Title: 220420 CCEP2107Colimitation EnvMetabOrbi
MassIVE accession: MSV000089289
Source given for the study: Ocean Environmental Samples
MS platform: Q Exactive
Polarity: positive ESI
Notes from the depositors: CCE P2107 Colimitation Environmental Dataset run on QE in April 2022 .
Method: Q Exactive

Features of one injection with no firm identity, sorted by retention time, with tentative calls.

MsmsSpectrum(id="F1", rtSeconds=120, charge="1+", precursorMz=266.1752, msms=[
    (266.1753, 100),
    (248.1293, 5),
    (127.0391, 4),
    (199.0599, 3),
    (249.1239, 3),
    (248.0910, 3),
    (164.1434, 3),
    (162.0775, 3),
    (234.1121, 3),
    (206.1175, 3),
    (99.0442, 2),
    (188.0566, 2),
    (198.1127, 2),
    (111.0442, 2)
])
Tentative composition C15H24NO3+.

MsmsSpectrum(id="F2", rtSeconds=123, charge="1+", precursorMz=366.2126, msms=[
    (174.1127, 100, "C8H16NO3+"),
    (100.0758, 34, "C5H10NO+"),
    (334.1866, 22, "C15H28NO7+ (CH4O lost)"),
    (302.1246, 17),
    (316.1391, 13),
    (334.1481, 13),
    (349.1391, 12),
    (112.0759, 11, "C6H10NO+"),
    (111.0442, 9, "C6H7O2+"),
    (83.0492, 9, "C5H7O+"),
    (88.0757, 8, "C4H10NO+"),
    (101.0599, 8, "C5H9O2+"),
    (128.0708, 8, "C6H10NO2+"),
    (99.0442, 8, "C5H7O2+")
])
Likely formula C16H31NO8 ([M+H]+, ion C16H32NO8+). Class: Organooxygen compounds. (p = 0.87)

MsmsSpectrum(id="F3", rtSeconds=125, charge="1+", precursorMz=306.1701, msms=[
    (306.1707, 100, "precursor"),
    (96.0809, 8, "C6H10N+"),
    (274.1451, 6),
    (288.1605, 3, "C17H22NO3+ (H2O lost)"),
    (271.1176, 3),
    (289.1197, 3),
    (288.1273, 2),
    (253.1074, 2),
    (256.1355, 2),
    (246.1496, 1, "C15H20NO2+ (C2H4O2 lost)"),
    (111.0441, 1, "C6H7O2+"),
    (228.1380, 1, "C15H18NO+ (C2H6O3 lost)"),
    (261.1231, 1),
    (95.0492, 1, "C6H7O+")
])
Likely formula C17H23NO4 ([M+H]+, ion C17H24NO4+). (p = 0.88).
Possible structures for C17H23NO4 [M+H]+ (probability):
  COC1CC=C2CCN3CCCC4(O)COC(=O)C=C4C23C1: 18%
  none of these: 82%

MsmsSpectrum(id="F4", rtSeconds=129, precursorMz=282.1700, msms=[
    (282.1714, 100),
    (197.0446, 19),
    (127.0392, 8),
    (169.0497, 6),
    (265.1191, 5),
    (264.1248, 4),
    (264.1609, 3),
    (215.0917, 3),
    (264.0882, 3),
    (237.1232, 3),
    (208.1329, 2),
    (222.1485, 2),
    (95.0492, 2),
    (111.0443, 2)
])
Likely formula C15H23NO4 ([M+H]+, ion C15H24NO4+).

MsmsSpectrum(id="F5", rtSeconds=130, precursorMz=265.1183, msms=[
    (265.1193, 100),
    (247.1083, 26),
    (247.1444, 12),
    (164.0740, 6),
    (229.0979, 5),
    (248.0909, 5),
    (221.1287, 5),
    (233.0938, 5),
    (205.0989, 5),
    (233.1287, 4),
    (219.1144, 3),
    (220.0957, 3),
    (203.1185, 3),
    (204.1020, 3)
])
Tentative composition C13H17N2O4+.

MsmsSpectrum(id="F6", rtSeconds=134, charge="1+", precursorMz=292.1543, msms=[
    (292.1554, 100, "precursor"),
    (247.0947, 4),
    (274.1096, 4),
    (115.0392, 3, "C5H7O3+"),
    (274.1198, 3, "C16H18O4+•"),
    (274.1480, 3),
    (167.0822, 3),
    (111.0442, 3, "C6H7O2+"),
    (264.1211, 3),
    (246.1110, 3),
    (275.1058, 3),
    (256.1353, 2),
    (84.0445, 2, "C4H6NO+"),
    (83.0606, 2)
])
Tentative composition C16H22NO4+. (p = 0.52)

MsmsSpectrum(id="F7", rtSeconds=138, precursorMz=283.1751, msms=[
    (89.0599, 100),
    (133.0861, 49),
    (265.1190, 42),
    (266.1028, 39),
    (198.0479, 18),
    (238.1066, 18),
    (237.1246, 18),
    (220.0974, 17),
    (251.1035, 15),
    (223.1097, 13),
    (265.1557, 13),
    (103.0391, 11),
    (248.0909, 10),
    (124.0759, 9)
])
By mass alone: 133.0861 C6H13O3+, 124.0759 C7H10NO+, 89.0599 C4H9O2+.

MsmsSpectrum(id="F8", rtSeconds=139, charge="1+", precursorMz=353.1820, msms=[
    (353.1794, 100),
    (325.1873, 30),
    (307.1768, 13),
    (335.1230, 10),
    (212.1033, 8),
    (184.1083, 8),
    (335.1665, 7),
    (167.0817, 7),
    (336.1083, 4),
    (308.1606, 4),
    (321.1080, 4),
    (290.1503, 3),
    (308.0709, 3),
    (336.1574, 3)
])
Losses from the precursor: CO to 325.1873, CH3NO to 308.1606, CH2O2 to 307.1768. By mass alone: 167.0817 C8H11N2O2+.

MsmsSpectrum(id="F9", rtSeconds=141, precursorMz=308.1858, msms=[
    (308.1861, 100, "precursor"),
    (84.0810, 26, "C5H10N+"),
    (129.1023, 8),
    (291.1341, 6),
    (290.1408, 3),
    (291.1702, 3),
    (128.0707, 3, "C6H10NO2+"),
    (290.1049, 2),
    (258.0967, 2),
    (111.0443, 2, "C6H7O2+"),
    (263.1391, 2),
    (290.1762, 2, "C17H24NO3+ (H2O lost)"),
    (276.1437, 2),
    (110.0601, 2, "C6H8NO+")
])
Tentative composition C17H26NO4+. (p = 0.80)

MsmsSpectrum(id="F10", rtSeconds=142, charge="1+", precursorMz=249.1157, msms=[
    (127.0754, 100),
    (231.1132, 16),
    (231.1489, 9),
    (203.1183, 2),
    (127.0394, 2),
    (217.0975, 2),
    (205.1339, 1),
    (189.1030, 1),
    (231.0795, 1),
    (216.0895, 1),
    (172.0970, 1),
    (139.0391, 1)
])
By mass alone: 127.0754 C7H11O2+. Ranked ion formulas (unconfirmed): C11H21O4S+ (score 0.40, explains 41%).

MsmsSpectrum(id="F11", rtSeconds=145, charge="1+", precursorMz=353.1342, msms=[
    (353.1337, 100, "precursor"),
    (335.1236, 63, "C16H19N2O6+ (H2O lost)"),
    (336.1107, 30),
    (335.1628, 27),
    (325.1867, 27),
    (321.1085, 21, "C15H17N2O6+ (CH4O lost)"),
    (336.1518, 19),
    (307.1287, 17, "C15H19N2O5+ (CH2O2 lost)"),
    (289.1168, 17, "C12H19NO7+•"),
    (317.1118, 15),
    (293.1132, 14, "C14H17N2O5+ (C2H4O2 lost)"),
    (275.1018, 11),
    (290.1015, 11),
    (291.1342, 10, "C15H19N2O4+ (CH2O3 lost)")
])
Tentative composition C16H21N2O7+. (p = 0.85)

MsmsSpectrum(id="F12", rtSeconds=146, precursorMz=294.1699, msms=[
    (294.1704, 100, "precursor"),
    (161.0460, 7),
    (277.1188, 5),
    (276.1244, 4),
    (120.0809, 4, "C8H10N+"),
    (276.1602, 3, "C16H22NO3+ (H2O lost)"),
    (262.1281, 3),
    (127.0393, 3, "C6H7O3+"),
    (234.1491, 3, "C14H20NO2+ (C2H4O2 lost)"),
    (221.1167, 3, "C13H17O3+ (C3H7NO lost)"),
    (139.0391, 3, "C7H7O3+"),
    (249.1239, 2),
    (276.0831, 2),
    (111.0442, 2, "C6H7O2+")
])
The ion is C16H24NO4+. A better scan would help confirm this. (p = 0.94)

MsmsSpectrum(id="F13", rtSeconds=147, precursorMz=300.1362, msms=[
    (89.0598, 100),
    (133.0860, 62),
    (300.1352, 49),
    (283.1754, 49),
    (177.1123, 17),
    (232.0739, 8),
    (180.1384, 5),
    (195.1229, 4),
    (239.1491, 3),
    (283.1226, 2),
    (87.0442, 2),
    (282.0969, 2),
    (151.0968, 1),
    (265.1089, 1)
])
By mass alone: 133.0860 C6H13O3+, 89.0598 C4H9O2+.

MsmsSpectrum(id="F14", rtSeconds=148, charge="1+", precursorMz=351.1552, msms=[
    (351.1563, 100, "precursor"),
    (333.1453, 21, "C17H21N2O5+ (H2O lost)"),
    (333.1074, 12),
    (319.1297, 11, "C16H19N2O5+ (CH4O lost)"),
    (334.1359, 9),
    (301.1187, 7, "C16H17N2O4+ (CH6O2 lost)"),
    (333.0159, 6),
    (315.1330, 6),
    (273.1231, 5, "C15H17N2O3+ (C2H6O3 lost)"),
    (305.1166, 5),
    (305.1442, 5),
    (291.1335, 5, "C15H19N2O4+ (C2H4O2 lost)"),
    (289.1542, 4, "C16H21N2O3+ (CH2O3 lost)"),
    (110.0603, 4, "C6H8NO+")
])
Tentative composition C17H23N2O6+. (p = 0.75)

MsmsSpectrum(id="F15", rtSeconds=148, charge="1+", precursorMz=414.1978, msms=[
    (101.0599, 100, "C5H9O2+"),
    (129.0911, 39, "C7H13O2+"),
    (99.0442, 39, "C5H7O2+"),
    (379.1034, 35),
    (157.0864, 26, "C8H13O3+"),
    (397.1082, 21),
    (333.0977, 21),
    (175.0967, 20, "C8H15O4+"),
    (155.0340, 19, "C7H7O4+"),
    (125.0598, 18, "C7H9O2+"),
    (143.0705, 18, "C7H11O3+"),
    (414.2000, 18, "precursor"),
    (111.0440, 18, "C6H7O2+"),
    (361.0901, 17)
])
Tentative composition C16H32NO11+. (p = 0.88)
